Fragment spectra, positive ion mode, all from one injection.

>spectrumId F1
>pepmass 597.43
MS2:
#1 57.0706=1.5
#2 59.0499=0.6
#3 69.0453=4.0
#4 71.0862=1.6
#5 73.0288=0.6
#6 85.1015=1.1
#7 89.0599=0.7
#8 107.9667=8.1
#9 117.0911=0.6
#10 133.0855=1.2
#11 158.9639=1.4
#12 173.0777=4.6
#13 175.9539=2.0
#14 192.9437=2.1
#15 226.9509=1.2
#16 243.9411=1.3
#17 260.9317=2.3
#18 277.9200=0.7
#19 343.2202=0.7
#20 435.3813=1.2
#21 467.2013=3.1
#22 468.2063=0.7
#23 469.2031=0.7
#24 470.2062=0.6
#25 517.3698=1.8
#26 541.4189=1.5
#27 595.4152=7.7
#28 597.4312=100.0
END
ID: Small ions: 89.0599 C4H9O2+, 85.1015 C6H13+, 73.0288 C3H5O2+, 71.0862 C5H11+, 69.0453 C3H5N2+, 59.0499 C3H7O+, 57.0706 C4H9+. Formula: undetermined. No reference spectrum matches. Retention time: 1181 s.

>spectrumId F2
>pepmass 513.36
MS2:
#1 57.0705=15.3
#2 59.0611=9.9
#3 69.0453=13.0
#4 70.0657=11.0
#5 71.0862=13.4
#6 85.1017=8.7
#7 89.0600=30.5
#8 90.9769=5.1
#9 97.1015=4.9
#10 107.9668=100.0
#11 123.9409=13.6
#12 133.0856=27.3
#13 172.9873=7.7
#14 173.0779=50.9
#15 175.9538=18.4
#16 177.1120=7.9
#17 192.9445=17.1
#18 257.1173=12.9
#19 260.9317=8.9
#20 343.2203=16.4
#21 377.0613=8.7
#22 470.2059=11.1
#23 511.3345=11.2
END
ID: Small ions: 89.0600 C4H9O2+, 85.1017 C6H13+, 71.0862 C5H11+, 70.0657 C4H8N+, 69.0453 C3H5N2+, 59.0611 C2H7N2+, 57.0705 C4H9+. Often a marker: 89.0600 (polyethylene glycol unit); isomers are possible. Formula: undetermined. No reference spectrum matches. Retention time: 1173 s.

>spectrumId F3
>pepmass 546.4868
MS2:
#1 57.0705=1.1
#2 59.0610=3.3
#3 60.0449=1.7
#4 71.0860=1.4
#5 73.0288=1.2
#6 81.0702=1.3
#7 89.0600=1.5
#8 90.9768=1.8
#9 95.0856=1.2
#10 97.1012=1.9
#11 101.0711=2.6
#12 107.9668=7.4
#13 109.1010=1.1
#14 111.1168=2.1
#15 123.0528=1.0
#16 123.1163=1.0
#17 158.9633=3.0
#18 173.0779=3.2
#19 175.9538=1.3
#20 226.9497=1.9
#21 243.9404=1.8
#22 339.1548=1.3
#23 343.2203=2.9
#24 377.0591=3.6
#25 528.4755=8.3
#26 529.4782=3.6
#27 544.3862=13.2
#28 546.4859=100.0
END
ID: Small ions: 111.1168 C8H15+, 109.1010 C8H13+, 101.0711 C4H9N2O+, 97.1012 C7H13+, 95.0856 C7H11+, 89.0600 C4H9O2+, 81.0702 C6H9+, 73.0288 C3H5O2+, 71.0860 C5H11+, 60.0449 C2H6NO+, 59.0610 C2H7N2+, 57.0705 C4H9+. Formula: undetermined. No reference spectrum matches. Retention time: 1189 s.

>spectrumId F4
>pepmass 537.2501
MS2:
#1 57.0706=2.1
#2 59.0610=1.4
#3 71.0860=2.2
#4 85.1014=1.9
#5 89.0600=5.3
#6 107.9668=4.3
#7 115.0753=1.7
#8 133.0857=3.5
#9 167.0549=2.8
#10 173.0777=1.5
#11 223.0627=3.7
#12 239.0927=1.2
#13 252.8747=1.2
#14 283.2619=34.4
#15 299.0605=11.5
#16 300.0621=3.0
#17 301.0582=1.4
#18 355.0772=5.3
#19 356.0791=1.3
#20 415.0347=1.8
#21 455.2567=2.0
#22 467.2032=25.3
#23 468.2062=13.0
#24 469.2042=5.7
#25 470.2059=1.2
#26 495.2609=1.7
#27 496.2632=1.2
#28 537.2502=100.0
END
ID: Small ions: 89.0600 C4H9O2+, 85.1014 C6H13+, 71.0860 C5H11+, 57.0706 C4H9+. Often a marker: 89.0600 (polyethylene glycol unit); isomers are possible. Formula: undetermined. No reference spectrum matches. Retention time: 1187 s.

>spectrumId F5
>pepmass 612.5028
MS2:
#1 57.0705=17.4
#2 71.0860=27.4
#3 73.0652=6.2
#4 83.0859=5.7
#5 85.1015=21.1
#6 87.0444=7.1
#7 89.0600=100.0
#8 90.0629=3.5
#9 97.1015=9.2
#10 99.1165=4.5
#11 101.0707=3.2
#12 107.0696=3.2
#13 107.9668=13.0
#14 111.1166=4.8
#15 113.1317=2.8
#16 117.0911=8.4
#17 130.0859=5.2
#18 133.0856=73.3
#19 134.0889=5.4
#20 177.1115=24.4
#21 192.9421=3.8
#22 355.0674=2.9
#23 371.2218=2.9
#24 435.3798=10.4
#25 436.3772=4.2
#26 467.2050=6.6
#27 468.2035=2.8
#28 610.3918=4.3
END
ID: Small ions: 97.1015 C7H13+, 89.0600 C4H9O2+, 87.0444 C4H7O2+, 85.1015 C6H13+, 83.0859 C6H11+, 73.0652 C4H9O+, 71.0860 C5H11+, 57.0705 C4H9+. Often a marker: 89.0600 (polyethylene glycol unit); isomers are possible. Formula: undetermined. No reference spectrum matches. Retention time: 1188 s.

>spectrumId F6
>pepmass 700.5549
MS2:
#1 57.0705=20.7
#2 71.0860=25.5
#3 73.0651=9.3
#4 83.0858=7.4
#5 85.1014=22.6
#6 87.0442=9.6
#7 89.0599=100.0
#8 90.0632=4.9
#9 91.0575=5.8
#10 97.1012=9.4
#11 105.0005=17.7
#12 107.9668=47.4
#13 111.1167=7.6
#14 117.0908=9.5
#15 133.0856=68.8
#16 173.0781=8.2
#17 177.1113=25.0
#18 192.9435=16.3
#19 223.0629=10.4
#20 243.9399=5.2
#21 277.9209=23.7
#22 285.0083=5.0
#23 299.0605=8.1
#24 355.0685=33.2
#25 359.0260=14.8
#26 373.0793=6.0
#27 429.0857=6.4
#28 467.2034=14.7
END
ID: Small ions: 111.1167 C8H15+, 97.1012 C7H13+, 89.0599 C4H9O2+, 87.0442 C4H7O2+, 85.1014 C6H13+, 83.0858 C6H11+, 73.0651 C4H9O+, 71.0860 C5H11+, 57.0705 C4H9+. Often a marker: 89.0599 (polyethylene glycol unit); isomers are possible. Formula: undetermined. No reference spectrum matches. Retention time: 1176 s.

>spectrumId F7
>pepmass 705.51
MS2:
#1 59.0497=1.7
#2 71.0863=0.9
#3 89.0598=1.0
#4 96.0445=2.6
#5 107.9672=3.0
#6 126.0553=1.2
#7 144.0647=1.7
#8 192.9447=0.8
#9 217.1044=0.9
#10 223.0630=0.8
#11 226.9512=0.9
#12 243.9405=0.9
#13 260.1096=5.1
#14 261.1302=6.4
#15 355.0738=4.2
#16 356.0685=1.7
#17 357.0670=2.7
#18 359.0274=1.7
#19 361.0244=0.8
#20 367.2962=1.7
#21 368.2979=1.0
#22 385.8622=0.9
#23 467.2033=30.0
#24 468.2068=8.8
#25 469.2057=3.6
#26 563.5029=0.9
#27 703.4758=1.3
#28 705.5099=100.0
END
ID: Small ions: 96.0445 C5H6NO+, 59.0497 C3H7O+. Formula: undetermined. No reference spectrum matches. Retention time: 1175 s.

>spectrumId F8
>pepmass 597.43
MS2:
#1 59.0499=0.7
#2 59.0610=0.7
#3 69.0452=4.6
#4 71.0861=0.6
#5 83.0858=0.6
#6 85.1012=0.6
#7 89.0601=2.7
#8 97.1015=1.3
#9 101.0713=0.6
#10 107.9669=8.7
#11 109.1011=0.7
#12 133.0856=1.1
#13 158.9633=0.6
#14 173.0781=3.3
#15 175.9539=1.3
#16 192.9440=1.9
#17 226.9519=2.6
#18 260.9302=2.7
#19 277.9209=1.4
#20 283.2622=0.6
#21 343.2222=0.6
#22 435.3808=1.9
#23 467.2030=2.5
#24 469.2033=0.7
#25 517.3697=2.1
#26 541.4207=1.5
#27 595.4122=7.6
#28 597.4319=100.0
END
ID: Small ions: 109.1011 C8H13+, 101.0713 C4H9N2O+, 97.1015 C7H13+, 89.0601 C4H9O2+, 85.1012 C6H13+, 83.0858 C6H11+, 71.0861 C5H11+, 69.0452 C3H5N2+, 59.0610 C2H7N2+, 59.0499 C3H7O+. Often a marker: 89.0601 (polyethylene glycol unit); isomers are possible. Formula: undetermined. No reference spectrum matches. Retention time: 1190 s.

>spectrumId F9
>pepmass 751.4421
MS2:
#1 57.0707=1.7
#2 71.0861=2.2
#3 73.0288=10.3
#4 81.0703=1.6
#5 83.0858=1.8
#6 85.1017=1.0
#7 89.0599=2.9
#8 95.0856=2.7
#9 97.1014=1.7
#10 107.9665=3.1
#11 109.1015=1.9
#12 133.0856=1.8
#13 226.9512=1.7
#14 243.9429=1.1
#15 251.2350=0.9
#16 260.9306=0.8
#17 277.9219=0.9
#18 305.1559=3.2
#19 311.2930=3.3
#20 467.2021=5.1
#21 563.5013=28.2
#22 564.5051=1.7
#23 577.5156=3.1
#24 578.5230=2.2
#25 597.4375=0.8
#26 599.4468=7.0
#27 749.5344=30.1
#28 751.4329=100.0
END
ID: Small ions: 109.1015 C8H13+, 97.1014 C7H13+, 95.0856 C7H11+, 89.0599 C4H9O2+, 83.0858 C6H11+, 81.0703 C6H9+, 73.0288 C3H5O2+, 71.0861 C5H11+, 57.0707 C4H9+. Formula: undetermined. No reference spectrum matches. Retention time: 1178 s.

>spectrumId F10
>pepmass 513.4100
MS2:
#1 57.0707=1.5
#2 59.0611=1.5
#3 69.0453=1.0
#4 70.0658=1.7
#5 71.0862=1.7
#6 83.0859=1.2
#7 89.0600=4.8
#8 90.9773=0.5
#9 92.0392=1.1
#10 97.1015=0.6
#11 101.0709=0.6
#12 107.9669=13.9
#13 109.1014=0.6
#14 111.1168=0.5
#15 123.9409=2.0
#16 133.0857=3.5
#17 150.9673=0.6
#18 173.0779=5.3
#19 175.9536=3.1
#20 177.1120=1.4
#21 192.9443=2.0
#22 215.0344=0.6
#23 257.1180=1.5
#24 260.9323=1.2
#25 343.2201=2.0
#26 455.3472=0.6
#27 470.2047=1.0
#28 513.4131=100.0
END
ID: Small ions: 89.0600 C4H9O2+, 83.0859 C6H11+, 71.0862 C5H11+, 70.0658 C4H8N+, 69.0453 C3H5N2+, 59.0611 C2H7N2+, 57.0707 C4H9+. Often a marker: 89.0600 (polyethylene glycol unit); isomers are possible. Formula: undetermined. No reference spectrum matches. Retention time: 1175 s.

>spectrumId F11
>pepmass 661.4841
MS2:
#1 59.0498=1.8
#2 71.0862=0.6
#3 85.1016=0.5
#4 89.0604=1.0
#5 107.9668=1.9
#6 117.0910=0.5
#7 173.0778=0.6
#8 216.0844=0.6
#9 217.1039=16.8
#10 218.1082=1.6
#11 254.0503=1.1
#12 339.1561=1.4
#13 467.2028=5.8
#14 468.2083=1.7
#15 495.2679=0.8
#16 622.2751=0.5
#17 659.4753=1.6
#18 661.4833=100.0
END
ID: Small ions: 89.0604 C4H9O2+, 59.0498 C3H7O+. Formula: undetermined. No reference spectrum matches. Retention time: 1186 s.

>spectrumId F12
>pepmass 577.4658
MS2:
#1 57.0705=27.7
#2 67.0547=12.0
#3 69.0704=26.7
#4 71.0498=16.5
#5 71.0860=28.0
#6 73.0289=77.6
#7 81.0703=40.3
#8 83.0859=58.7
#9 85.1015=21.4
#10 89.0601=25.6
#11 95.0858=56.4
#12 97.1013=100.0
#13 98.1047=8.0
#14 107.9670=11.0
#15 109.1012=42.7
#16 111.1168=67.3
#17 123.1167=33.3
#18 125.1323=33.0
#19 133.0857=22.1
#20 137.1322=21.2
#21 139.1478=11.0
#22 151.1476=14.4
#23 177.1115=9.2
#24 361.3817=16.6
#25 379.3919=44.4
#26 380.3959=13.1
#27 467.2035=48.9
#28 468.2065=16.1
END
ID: Small ions: 139.1478 C10H19+, 137.1322 C10H17+, 125.1323 C9H17+, 123.1167 C9H15+, 111.1168 C8H15+, 109.1012 C8H13+, 97.1013 C7H13+, 95.0858 C7H11+, 89.0601 C4H9O2+, 85.1015 C6H13+, 83.0859 C6H11+, 81.0703 C6H9+, 73.0289 C3H5O2+, 71.0860 C5H11+, 71.0498 C4H7O+, 69.0704 C5H9+, 67.0547 C5H7+, 57.0705 C4H9+. Often a marker: 89.0601 (polyethylene glycol unit); isomers are possible. Formula: undetermined. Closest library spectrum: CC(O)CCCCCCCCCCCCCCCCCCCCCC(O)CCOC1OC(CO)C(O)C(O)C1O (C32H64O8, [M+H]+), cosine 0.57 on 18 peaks; too weak to name it. Retention time: 1176 s.

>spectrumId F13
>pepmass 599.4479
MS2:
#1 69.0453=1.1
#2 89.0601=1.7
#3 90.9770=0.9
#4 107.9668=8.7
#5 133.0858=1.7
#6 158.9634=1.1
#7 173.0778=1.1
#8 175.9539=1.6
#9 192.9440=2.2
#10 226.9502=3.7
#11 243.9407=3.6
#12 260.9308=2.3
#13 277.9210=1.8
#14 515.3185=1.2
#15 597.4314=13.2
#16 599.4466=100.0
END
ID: Small ions: 89.0601 C4H9O2+, 69.0453 C3H5N2+. Formula: undetermined. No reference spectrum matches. Retention time: 1177 s.

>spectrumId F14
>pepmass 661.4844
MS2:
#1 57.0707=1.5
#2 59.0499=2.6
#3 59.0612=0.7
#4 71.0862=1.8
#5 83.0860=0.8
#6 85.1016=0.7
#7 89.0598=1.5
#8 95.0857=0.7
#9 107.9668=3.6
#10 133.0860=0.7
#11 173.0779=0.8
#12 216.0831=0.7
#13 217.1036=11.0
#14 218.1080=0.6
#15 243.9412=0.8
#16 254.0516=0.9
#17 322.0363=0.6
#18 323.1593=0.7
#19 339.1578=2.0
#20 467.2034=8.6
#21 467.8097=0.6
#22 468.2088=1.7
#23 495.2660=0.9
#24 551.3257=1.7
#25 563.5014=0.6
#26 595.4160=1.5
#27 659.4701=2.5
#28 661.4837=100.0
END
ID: Small ions: 95.0857 C7H11+, 89.0598 C4H9O2+, 85.1016 C6H13+, 83.0860 C6H11+, 71.0862 C5H11+, 59.0612 C2H7N2+, 59.0499 C3H7O+, 57.0707 C4H9+. Formula: undetermined. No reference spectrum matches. Retention time: 1178 s.

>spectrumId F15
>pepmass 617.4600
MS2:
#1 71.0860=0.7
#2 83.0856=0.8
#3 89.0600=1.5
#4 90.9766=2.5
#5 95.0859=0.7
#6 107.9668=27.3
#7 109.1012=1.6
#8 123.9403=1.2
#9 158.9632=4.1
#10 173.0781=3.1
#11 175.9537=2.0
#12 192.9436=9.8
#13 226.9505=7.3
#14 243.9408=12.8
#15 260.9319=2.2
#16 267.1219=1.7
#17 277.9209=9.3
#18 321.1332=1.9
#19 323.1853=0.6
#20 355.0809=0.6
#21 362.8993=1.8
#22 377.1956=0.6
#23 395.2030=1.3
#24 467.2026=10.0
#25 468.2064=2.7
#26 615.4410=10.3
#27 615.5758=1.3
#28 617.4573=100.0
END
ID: Small ions: 109.1012 C8H13+, 89.0600 C4H9O2+. Formula: undetermined. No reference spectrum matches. Retention time: 1182 s.

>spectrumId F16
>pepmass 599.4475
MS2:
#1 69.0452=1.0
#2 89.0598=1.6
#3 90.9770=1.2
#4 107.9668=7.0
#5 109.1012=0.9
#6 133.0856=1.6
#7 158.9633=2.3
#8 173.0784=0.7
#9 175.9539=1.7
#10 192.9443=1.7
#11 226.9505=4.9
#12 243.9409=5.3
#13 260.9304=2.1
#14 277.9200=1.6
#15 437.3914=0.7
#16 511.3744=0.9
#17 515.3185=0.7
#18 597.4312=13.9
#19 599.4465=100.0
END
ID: Small ions: 109.1012 C8H13+, 89.0598 C4H9O2+, 69.0452 C3H5N2+. Formula: undetermined. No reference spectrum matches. Retention time: 1183 s.

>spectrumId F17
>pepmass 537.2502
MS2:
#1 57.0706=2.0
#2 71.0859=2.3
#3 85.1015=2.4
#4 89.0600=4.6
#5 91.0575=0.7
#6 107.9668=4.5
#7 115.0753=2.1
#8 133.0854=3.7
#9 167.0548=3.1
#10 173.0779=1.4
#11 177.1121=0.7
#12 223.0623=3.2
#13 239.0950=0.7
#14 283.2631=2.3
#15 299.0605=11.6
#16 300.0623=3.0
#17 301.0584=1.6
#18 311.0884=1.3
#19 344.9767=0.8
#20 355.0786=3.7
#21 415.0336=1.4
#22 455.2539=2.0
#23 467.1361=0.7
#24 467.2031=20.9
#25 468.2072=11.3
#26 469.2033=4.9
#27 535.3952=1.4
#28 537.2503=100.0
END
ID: Small ions: 89.0600 C4H9O2+, 85.1015 C6H13+, 71.0859 C5H11+, 57.0706 C4H9+. Often a marker: 89.0600 (polyethylene glycol unit); isomers are possible. Formula: undetermined. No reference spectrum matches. Retention time: 1177 s.

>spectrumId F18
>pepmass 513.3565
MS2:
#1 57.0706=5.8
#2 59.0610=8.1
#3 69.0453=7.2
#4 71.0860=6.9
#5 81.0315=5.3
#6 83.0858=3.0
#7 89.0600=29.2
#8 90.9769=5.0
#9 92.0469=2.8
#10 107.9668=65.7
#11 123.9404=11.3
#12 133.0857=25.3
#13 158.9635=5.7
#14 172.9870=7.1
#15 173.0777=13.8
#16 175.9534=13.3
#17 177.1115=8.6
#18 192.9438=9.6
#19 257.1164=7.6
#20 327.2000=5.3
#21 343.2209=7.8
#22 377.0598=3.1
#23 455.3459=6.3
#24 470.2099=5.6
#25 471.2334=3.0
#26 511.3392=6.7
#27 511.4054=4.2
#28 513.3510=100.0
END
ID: Small ions: 89.0600 C4H9O2+, 71.0860 C5H11+, 69.0453 C3H5N2+, 59.0610 C2H7N2+, 57.0706 C4H9+. Often a marker: 89.0600 (polyethylene glycol unit); isomers are possible. Formula: undetermined. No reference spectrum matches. Retention time: 1190 s.

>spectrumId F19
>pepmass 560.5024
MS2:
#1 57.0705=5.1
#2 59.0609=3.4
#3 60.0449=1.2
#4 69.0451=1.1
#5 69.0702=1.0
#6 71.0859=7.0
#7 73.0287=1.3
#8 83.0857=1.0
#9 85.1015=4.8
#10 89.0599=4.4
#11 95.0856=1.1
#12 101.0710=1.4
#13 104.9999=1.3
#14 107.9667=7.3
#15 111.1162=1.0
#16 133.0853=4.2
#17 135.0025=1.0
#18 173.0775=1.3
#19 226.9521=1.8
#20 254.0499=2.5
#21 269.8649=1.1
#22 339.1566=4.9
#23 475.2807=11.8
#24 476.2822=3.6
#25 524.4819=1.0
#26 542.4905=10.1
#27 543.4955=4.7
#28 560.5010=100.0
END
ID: Small ions: 101.0710 C4H9N2O+, 95.0856 C7H11+, 89.0599 C4H9O2+, 85.1015 C6H13+, 83.0857 C6H11+, 73.0287 C3H5O2+, 71.0859 C5H11+, 69.0702 C5H9+, 69.0451 C3H5N2+, 60.0449 C2H6NO+, 59.0609 C2H7N2+, 57.0705 C4H9+. Often a marker: 89.0599 (polyethylene glycol unit); isomers are possible. Formula: undetermined. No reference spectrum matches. Retention time: 1179 s.

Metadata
Sample origin: Nostoc punctiforme
MS platform: Q Exactive
Preparation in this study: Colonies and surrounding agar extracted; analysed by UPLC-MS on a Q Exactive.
Study design: Nostoc punctiforme wild type and a pks2 knockout mutant were grown on nitrogen-replete (BG11) and nitrogen-free (BG110) agar. Colonies and surrounding agar were extracted to compare metabolite profiles between mutant and wild type.
Run details: extract: colony and surrounding agar; strain: ATCC 29133 (PCC 73102); genotype: pks2 knockout
Dataset: Nostoc punctiforme ATCC 29133
